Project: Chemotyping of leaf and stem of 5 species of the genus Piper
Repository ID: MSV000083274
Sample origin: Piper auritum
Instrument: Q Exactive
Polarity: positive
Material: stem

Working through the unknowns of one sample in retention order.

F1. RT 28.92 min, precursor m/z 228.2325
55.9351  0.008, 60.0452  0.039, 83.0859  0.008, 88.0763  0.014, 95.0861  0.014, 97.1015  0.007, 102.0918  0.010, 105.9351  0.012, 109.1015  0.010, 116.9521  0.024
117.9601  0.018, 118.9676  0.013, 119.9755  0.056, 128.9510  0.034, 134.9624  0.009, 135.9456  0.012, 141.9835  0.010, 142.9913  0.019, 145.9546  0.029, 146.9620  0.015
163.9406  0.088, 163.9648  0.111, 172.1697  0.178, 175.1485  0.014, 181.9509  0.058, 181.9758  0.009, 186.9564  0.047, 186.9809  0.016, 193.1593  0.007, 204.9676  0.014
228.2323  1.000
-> Reads as inorganic or metal-containing ion.

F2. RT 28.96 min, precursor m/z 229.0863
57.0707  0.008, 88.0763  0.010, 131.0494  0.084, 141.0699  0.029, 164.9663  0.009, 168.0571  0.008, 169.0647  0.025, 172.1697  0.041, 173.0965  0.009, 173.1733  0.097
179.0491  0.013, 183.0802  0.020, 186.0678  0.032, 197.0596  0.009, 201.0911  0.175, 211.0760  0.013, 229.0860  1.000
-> [M+H]+ of C14H12O3; best candidate, uncertain: Desmethoxyyangonin, COc1cc(C=Cc2ccccc2)oc(=O)c1. Likely class: Kavalactones.
Possible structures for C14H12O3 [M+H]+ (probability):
- Desmethoxyyangonin, COc1cc(C=Cc2ccccc2)oc(=O)c1 (54%)
- other (46%)
Peaks:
- 131.0494 = C9H7O+
- 141.0699 = C11H9+
- 169.0647 = C12H9O+
- 173.0965 = C12H13O+
- 179.0491 = C13H7O+
- 183.0802 = C13H11O+
- 186.0678 = C12H10O2+•
- 197.0596 = C13H9O2+
- 201.0911 = C13H13O2+
- 211.0760 = C14H11O2+
- 229.0860 = C14H13O3+ precursor

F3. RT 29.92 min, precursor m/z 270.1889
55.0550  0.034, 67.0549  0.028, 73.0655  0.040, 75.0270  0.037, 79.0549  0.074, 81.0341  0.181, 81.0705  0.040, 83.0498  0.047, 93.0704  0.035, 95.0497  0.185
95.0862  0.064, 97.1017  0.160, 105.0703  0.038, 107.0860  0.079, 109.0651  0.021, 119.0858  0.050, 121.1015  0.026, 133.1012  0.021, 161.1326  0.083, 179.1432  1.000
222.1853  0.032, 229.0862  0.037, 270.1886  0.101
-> Tentative composition C15H28NOS+.
Peaks:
- 79.0549 = C6H7+
- 81.0341 = C5H5O+
- 81.0705 = C6H9+
- 83.0498 = C5H7O+
- 95.0497 = C6H7O+
- 95.0862 = C7H11+
- 97.1017 = C7H13+
- 107.0860 = C8H11+
- 119.0858 = C9H11+
- 161.1326 = C12H17+
- 179.1432 = C12H19O+
- 270.1886 = C15H28NOS+ precursor

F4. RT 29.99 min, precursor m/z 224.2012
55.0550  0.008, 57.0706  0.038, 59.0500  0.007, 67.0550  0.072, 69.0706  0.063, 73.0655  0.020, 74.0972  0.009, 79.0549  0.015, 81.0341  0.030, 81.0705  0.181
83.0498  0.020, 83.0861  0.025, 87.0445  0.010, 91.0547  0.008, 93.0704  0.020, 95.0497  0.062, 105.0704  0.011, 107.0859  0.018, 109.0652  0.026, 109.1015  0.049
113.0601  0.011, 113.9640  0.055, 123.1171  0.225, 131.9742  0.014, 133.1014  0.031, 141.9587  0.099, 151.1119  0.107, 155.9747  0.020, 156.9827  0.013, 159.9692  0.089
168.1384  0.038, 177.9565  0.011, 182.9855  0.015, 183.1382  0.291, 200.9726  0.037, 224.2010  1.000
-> Ion formula C14H26NO+; adduct and structure open.
Peaks:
- 57.0706 = C4H9+
- 67.0550 = C5H7+
- 69.0706 = C5H9+
- 73.0655 = C4H9O+
- 79.0549 = C6H7+
- 81.0341 = C5H5O+
- 81.0705 = C6H9+
- 83.0498 = C5H7O+
- 83.0861 = C6H11+
- 93.0704 = C7H9+
- 95.0497 = C6H7O+
- 107.0859 = C8H11+
- 109.0652 = C7H9O+
- 109.1015 = C8H13+
- 123.1171 = C9H15+
- 151.1119 = C10H15O+
- 168.1384 = C10H18NO+
- 224.2010 = C14H26NO+ precursor

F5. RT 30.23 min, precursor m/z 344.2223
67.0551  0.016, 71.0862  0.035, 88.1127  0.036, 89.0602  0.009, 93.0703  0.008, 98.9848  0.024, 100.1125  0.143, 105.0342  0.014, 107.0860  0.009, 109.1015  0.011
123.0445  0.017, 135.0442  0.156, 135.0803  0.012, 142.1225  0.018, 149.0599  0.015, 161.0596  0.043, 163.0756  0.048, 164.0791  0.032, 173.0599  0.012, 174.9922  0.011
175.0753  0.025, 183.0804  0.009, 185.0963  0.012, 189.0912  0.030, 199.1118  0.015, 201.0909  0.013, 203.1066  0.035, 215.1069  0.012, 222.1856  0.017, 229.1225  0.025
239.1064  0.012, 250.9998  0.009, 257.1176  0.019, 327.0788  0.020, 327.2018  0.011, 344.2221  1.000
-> Tentatively CC(C)CNC(=O)C=CC=CCCCCCc1ccc2c(c1)OCO2 or a related isomer (C21H29NO3, [M+H]+). Likely class: Benzodioxoles.
Peaks:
- 67.0551 = C5H7+
- 71.0862 = C5H11+
- 88.1127 = C5H14N+
- 93.0703 = C7H9+
- 100.1125 = C6H14N+
- 105.0342 = C7H5O+
- 107.0860 = C8H11+
- 109.1015 = C8H13+
- 123.0445 = C7H7O2+
- 135.0442 = C8H7O2+
- 135.0803 = C9H11O+
- 142.1225 = C8H16NO+
- 149.0599 = C9H9O2+
- 161.0596 = C10H9O2+
- 163.0756 = C10H11O2+
- 173.0599 = C11H9O2+
- 175.0753 = C11H11O2+
- 183.0804 = C13H11O+
- 185.0963 = C13H13O+
- 189.0912 = C12H13O2+
- 199.1118 = C14H15O+
- 201.0909 = C13H13O2+
- 203.1066 = C13H15O2+
- 215.1069 = C14H15O2+
- 222.1856 = C14H24NO+
- 229.1225 = C15H17O2+
- 257.1176 = C16H17O3+
- 344.2221 = C21H30NO3+ precursor

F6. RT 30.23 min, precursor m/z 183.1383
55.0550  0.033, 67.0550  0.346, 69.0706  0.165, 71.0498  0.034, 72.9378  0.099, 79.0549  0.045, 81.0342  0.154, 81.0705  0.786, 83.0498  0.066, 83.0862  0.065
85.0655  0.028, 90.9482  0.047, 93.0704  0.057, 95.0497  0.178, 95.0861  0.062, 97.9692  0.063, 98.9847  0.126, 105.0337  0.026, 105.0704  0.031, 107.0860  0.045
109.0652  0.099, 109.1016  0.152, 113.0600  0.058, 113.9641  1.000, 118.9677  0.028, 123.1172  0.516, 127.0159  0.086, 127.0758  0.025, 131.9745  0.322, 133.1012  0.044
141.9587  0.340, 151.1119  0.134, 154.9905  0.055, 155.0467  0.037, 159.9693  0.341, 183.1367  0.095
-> Ion formula C11H19O2+; adduct and structure open.
Peaks:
- 67.0550 = C5H7+
- 69.0706 = C5H9+
- 79.0549 = C6H7+
- 81.0342 = C5H5O+
- 81.0705 = C6H9+
- 83.0498 = C5H7O+
- 83.0862 = C6H11+
- 93.0704 = C7H9+
- 95.0497 = C6H7O+
- 95.0861 = C7H11+
- 107.0860 = C8H11+
- 109.0652 = C7H9O+
- 109.1016 = C8H13+
- 113.0600 = C6H9O2+
- 123.1172 = C9H15+
- 133.1012 = C10H13+
- 151.1119 = C10H15O+
- 183.1367 = C11H19O2+ precursor

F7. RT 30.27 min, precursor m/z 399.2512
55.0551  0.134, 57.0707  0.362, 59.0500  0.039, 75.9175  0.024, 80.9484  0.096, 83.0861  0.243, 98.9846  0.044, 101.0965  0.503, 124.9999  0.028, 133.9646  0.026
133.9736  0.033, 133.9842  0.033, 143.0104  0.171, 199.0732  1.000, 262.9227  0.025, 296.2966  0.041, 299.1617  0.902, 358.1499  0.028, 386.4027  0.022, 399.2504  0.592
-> [M+H]+ of C18H39O7P; best candidate, uncertain: Tri(butoxyethyl)phosphate, CCCCOCCOP(=O)(OCCOCCCC)OCCOCCCC. Likely class: Organic phosphoric acids and derivatives.
Possible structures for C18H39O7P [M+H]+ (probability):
- Tri(butoxyethyl)phosphate, CCCCOCCOP(=O)(OCCOCCCC)OCCOCCCC (67%)
- other (33%)
Peaks:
- 55.0551 = C4H7+
- 57.0707 = C4H9+
- 83.0861 = C6H11+
- 98.9846 = H4O4P+
- 101.0965 = C6H13O+
- 143.0104 = C2H8O5P+
- 199.0732 = C6H16O5P+
- 299.1617 = C12H28O6P+
- 399.2504 = C18H40O7P+ precursor

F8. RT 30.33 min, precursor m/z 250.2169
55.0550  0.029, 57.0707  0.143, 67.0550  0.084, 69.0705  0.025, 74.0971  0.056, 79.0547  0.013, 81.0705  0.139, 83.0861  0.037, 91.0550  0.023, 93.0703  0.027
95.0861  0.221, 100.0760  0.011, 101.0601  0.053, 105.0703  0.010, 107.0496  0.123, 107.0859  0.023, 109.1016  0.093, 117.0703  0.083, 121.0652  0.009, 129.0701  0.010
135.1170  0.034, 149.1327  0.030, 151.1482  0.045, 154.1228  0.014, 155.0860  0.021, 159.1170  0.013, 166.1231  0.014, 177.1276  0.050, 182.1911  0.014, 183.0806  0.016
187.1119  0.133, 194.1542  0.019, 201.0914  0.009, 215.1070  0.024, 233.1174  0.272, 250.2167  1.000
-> Ion formula C16H28NO+; adduct and structure open.
Peaks:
- 55.0550 = C4H7+
- 57.0707 = C4H9+
- 67.0550 = C5H7+
- 69.0705 = C5H9+
- 74.0971 = C4H12N+
- 79.0547 = C6H7+
- 81.0705 = C6H9+
- 83.0861 = C6H11+
- 91.0550 = C7H7+
- 93.0703 = C7H9+
- 95.0861 = C7H11+
- 100.0760 = C5H10NO+
- 107.0496 = C7H7O+
- 107.0859 = C8H11+
- 109.1016 = C8H13+
- 117.0703 = C9H9+
- 135.1170 = C10H15+
- 149.1327 = C11H17+
- 151.1482 = C11H19+
- 154.1228 = C9H16NO+
- 166.1231 = C10H16NO+
- 177.1276 = C12H17O+
- 182.1911 = C12H24N+
- 194.1542 = C12H20NO+
- 250.2167 = C16H28NO+ precursor

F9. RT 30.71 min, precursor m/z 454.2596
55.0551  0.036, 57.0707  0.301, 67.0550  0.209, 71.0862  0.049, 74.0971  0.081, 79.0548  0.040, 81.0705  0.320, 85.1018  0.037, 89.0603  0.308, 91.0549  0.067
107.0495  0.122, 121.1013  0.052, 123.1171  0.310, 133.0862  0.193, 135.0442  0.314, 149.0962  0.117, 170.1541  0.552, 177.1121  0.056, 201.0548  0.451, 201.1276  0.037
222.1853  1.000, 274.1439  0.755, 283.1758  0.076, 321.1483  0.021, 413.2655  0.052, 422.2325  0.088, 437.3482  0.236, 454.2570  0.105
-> Tentative composition C27H36NO5+.
Peaks:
- 57.0707 = C4H9+
- 67.0550 = C5H7+
- 71.0862 = C5H11+
- 74.0971 = C4H12N+
- 81.0705 = C6H9+
- 91.0549 = C7H7+
- 107.0495 = C7H7O+
- 121.1013 = C9H13+
- 123.1171 = C9H15+
- 135.0442 = C8H7O2+
- 149.0962 = C10H13O+
- 170.1541 = C10H20NO+
- 201.0548 = C12H9O3+
- 222.1853 = C14H24NO+
- 274.1439 = C16H20NO3+
- 422.2325 = C26H32NO4+
- 454.2570 = C27H36NO5+ precursor

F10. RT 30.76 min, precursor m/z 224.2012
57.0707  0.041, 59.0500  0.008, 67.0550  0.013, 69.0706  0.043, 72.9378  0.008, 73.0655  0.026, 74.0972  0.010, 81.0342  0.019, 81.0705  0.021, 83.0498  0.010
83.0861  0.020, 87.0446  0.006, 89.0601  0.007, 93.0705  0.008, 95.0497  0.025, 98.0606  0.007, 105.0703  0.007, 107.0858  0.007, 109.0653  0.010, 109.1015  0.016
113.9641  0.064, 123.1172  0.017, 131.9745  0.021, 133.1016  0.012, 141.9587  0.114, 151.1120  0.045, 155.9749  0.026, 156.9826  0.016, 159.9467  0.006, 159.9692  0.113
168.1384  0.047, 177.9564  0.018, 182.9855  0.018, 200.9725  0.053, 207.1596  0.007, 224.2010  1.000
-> Ion formula C14H26NO+; adduct and structure open.

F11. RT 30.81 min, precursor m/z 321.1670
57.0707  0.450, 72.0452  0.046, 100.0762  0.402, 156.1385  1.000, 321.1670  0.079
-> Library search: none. No confident formula. Fragments with one fitting formula: 156.1385 C9H18NO+, 100.0762 C5H10NO+.

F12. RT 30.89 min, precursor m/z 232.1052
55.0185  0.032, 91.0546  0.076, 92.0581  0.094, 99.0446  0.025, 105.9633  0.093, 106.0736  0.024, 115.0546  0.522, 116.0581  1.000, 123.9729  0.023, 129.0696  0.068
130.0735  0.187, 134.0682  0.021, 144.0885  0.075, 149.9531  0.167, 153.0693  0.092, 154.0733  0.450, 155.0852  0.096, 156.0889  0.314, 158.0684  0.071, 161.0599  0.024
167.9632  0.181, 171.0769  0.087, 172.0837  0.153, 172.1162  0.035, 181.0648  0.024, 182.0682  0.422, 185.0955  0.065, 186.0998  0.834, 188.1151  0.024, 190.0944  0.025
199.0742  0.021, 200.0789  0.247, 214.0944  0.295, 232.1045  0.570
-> Ion formula C14H15O3+; adduct and structure open. What was isolated is the M+1 isotope of that ion.

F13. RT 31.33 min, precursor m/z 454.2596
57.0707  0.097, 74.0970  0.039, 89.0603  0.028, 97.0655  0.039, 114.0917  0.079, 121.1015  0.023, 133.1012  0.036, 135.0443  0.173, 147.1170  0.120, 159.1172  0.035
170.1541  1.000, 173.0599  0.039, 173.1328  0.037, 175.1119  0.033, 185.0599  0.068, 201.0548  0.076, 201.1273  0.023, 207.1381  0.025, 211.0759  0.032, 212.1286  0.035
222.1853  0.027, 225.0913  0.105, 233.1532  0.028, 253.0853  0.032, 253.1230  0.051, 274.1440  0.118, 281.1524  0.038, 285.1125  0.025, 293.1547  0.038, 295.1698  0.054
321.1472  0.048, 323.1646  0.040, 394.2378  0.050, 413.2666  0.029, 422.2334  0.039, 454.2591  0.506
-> Ion C27H36NO5+, likely [M+H]+ of C27H35NO5; structure open.
Peaks:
- 57.0707 = C4H9+
- 114.0917 = C6H12NO+
- 135.0443 = C8H7O2+
- 147.1170 = C11H15+
- 170.1541 = C10H20NO+
- 185.0599 = C12H9O2+
- 201.0548 = C12H9O3+
- 225.0913 = C15H13O2+
- 253.1230 = C17H17O2+
- 274.1440 = C16H20NO3+
- 295.1698 = C20H23O2+
- 323.1646 = C21H23O3+
- 394.2378 = C25H32NO3+
- 454.2591 = C27H36NO5+ precursor

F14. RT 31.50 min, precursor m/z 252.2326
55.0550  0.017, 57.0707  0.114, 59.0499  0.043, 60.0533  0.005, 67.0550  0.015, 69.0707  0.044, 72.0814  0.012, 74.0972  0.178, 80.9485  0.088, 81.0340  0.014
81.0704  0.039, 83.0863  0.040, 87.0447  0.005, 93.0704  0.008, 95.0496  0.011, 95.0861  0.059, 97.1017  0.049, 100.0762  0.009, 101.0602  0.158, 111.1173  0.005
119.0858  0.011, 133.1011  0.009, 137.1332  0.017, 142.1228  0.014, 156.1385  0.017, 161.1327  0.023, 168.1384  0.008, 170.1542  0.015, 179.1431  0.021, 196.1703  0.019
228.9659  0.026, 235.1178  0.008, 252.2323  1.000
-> Tentative composition C16H30NO+. This spectrum alone may not be enough to confirm it.
Peaks:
- 55.0550 = C4H7+
- 57.0707 = C4H9+
- 59.0499 = C3H7O+
- 67.0550 = C5H7+
- 69.0707 = C5H9+
- 72.0814 = C4H10N+
- 74.0972 = C4H12N+
- 81.0340 = C5H5O+
- 81.0704 = C6H9+
- 83.0863 = C6H11+
- 93.0704 = C7H9+
- 95.0496 = C6H7O+
- 95.0861 = C7H11+
- 97.1017 = C7H13+
- 100.0762 = C5H10NO+
- 119.0858 = C9H11+
- 133.1011 = C10H13+
- 137.1332 = C10H17+
- 142.1228 = C8H16NO+
- 156.1385 = C9H18NO+
- 168.1384 = C10H18NO+
- 170.1542 = C10H20NO+
- 179.1431 = C12H19O+
- 196.1703 = C12H22NO+
- 252.2323 = C16H30NO+ precursor

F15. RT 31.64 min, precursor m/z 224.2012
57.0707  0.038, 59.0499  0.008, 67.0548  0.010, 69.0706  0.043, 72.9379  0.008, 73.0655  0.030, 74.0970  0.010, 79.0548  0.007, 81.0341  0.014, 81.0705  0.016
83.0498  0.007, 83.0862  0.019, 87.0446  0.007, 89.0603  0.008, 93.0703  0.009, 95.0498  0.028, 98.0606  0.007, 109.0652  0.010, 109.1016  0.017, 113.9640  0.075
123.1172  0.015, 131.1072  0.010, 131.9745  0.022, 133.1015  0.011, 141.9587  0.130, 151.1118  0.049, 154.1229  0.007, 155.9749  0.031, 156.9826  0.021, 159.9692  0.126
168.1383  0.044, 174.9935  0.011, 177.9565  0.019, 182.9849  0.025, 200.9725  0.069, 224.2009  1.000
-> Ion formula C14H26NO+; adduct and structure open.
